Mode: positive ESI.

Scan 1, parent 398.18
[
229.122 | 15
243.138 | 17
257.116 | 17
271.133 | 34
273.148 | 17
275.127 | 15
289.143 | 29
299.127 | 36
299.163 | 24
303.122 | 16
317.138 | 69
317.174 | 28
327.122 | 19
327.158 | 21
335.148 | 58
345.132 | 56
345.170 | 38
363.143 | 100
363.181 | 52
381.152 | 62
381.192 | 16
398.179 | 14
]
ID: Not annotated. Retention time: 328 s.

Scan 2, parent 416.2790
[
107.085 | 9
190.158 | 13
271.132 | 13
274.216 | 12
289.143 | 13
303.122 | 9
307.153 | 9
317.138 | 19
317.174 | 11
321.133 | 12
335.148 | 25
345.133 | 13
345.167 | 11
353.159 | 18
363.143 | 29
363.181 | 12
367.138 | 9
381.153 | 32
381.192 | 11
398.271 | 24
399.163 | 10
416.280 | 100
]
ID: Small ions: 107.085 C8H11+. Retention time: 328 s.

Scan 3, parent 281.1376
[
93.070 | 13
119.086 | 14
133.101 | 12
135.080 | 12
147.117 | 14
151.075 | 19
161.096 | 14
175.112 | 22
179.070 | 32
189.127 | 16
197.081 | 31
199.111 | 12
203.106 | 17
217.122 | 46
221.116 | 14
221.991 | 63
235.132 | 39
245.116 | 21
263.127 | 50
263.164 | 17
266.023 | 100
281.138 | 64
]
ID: Small ions: 147.117 C11H15+, 135.080 C9H11O+, 133.101 C10H13+, 119.086 C9H11+, 93.070 C7H9+. Retention time: 329 s.

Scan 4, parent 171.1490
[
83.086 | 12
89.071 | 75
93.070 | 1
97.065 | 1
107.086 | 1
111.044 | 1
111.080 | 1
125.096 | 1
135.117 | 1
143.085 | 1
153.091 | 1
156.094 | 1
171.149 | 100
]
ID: Small ions: 89.071 C3H9N2O+, 83.086 C6H11+. Retention time: 329 s.

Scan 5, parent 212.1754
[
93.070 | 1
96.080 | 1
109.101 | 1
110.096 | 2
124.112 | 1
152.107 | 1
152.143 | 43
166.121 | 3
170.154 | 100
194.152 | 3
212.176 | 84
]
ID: Small ions: 170.154 C10H20NO+, 152.143 C10H18N+. Retention time: 332 s.

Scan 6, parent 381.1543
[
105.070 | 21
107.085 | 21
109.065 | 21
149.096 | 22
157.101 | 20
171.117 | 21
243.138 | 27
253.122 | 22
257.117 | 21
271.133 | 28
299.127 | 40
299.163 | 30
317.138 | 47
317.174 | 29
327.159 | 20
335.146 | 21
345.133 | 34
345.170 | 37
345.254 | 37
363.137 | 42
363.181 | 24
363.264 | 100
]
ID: Small ions: 171.117 C13H15+, 157.101 C12H13+, 149.096 C10H13O+, 109.065 C7H9O+, 107.085 C8H11+, 105.070 C8H9+. Retention time: 333 s.

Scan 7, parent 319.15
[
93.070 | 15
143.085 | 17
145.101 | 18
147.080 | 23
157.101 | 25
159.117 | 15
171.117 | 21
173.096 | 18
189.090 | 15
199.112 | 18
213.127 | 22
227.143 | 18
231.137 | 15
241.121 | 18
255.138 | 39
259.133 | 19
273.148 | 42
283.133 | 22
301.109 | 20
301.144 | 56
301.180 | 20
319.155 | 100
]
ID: Small ions: 159.117 C12H15+, 157.101 C12H13+, 143.085 C11H11+, 93.070 C7H9+. Retention time: 333 s.

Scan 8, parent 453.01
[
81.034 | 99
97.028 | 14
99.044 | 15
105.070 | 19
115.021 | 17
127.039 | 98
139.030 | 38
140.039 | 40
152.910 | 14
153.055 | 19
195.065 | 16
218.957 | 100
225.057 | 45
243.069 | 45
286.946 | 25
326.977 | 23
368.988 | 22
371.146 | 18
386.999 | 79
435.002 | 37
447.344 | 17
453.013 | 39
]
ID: Small ions: 153.055 C8H9O3+, 127.039 C6H7O3+, 105.070 C8H9+, 99.044 C5H7O2+, 97.028 C5H5O2+, 81.034 C5H5O+. Retention time: 335 s.

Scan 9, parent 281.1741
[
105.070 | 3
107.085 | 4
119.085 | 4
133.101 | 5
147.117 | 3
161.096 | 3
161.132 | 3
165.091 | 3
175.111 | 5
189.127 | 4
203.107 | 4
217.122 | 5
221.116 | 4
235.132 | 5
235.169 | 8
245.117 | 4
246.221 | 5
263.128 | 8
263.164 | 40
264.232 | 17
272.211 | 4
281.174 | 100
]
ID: Small ions: 161.132 C12H17+, 147.117 C11H15+, 133.101 C10H13+, 119.085 C9H11+, 107.085 C8H11+, 105.070 C8H9+. Retention time: 338 s.

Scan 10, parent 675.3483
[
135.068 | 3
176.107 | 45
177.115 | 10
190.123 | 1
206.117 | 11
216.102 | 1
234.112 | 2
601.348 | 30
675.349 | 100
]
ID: Not annotated. Retention time: 339 s.

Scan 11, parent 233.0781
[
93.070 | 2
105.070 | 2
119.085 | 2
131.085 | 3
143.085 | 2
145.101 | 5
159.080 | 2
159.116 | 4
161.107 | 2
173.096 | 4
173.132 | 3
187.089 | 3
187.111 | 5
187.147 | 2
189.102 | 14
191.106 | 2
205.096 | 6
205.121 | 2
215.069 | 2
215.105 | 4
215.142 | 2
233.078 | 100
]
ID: Small ions: 131.085 C10H11+, 119.085 C9H11+, 105.070 C8H9+, 93.070 C7H9+. Retention time: 339 s.

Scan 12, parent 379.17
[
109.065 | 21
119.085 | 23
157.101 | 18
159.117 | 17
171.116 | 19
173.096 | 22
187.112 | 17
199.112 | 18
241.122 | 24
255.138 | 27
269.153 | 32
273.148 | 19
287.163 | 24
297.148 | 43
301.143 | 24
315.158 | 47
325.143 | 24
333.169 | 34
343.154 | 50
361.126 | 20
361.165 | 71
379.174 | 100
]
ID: Reads as calcium adduct ion (CaC15H33NO5S+). Retention time: 342 s.

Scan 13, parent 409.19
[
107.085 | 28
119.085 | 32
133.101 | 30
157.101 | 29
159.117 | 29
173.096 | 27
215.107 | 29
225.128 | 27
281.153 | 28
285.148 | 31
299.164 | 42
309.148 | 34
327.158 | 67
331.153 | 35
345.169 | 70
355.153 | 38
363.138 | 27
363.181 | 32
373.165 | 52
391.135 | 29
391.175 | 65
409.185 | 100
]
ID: Reads as calcium adduct ion (CaC17H36NO5Cl+). Retention time: 342 s.

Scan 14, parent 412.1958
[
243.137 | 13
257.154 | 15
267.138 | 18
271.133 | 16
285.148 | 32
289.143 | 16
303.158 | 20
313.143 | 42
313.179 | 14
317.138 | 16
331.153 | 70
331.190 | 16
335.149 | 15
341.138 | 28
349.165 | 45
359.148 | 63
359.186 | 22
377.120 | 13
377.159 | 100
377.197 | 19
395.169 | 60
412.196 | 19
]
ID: Unassigned. Retention time: 345 s.

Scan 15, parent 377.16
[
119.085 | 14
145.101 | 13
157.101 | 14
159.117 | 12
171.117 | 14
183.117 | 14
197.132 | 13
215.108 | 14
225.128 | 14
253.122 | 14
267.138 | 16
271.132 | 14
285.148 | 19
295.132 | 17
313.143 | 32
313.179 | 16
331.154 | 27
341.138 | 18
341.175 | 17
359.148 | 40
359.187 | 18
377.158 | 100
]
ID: Small ions: 171.117 C13H15+, 159.117 C12H15+, 157.101 C12H13+, 119.085 C9H11+. Retention time: 345 s.

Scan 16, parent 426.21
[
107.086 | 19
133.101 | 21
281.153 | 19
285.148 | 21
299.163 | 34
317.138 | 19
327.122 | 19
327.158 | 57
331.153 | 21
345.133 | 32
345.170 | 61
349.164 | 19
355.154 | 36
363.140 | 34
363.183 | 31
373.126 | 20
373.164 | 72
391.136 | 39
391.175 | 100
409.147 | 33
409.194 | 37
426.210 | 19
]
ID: Small ions: 133.101 C10H13+, 107.086 C8H11+. Retention time: 346 s.

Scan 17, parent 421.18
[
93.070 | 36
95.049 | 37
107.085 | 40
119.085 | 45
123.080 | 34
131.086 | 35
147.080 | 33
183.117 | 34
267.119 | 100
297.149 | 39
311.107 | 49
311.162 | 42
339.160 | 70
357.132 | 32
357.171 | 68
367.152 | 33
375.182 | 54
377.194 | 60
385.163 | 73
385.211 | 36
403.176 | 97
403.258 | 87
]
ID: Small ions: 131.086 C10H11+, 123.080 C8H11O+, 119.085 C9H11+, 107.085 C8H11+, 95.049 C6H7O+, 93.070 C7H9+. Retention time: 346 s.

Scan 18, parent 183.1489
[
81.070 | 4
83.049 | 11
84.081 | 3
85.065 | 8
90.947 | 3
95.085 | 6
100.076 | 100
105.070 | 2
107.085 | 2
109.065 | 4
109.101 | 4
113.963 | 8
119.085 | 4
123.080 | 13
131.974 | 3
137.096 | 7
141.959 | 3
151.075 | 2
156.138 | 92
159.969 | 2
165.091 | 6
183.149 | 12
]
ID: Small ions: 156.138 C9H18NO+, 137.096 C9H13O+, 123.080 C8H11O+, 100.076 C5H10NO+, 95.085 C7H11+, 85.065 C5H9O+, 83.049 C5H7O+. Retention time: 346 s.

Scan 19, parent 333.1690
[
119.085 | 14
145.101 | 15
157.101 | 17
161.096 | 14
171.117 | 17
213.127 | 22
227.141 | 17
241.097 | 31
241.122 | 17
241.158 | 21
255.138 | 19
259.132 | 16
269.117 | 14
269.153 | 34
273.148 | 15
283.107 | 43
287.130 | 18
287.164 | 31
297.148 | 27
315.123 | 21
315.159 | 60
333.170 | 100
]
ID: Small ions: 171.117 C13H15+, 157.101 C12H13+, 119.085 C9H11+. Retention time: 346 s.

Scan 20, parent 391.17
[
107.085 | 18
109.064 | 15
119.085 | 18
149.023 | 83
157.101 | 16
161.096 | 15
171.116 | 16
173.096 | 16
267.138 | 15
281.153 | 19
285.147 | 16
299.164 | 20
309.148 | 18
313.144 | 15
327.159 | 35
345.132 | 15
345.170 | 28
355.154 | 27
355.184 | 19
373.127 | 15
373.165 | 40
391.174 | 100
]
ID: Small ions: 171.116 C13H15+, 157.101 C12H13+, 119.085 C9H11+, 109.064 C7H9O+, 107.085 C8H11+. Retention time: 347 s.

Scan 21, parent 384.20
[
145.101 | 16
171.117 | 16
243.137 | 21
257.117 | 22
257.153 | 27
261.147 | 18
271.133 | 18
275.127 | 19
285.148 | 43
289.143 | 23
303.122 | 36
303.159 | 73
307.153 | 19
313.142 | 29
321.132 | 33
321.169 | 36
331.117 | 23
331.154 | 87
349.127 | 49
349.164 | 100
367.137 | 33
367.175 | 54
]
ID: Small ions: 171.117 C13H15+. Retention time: 347 s.

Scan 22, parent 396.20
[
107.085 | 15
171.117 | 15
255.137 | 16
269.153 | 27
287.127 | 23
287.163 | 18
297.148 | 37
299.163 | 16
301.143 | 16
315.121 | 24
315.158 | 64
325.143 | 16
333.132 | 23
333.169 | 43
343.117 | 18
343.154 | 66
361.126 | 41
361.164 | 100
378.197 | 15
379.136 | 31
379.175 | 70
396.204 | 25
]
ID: Small ions: 171.117 C13H15+, 107.085 C8H11+. Retention time: 350 s.
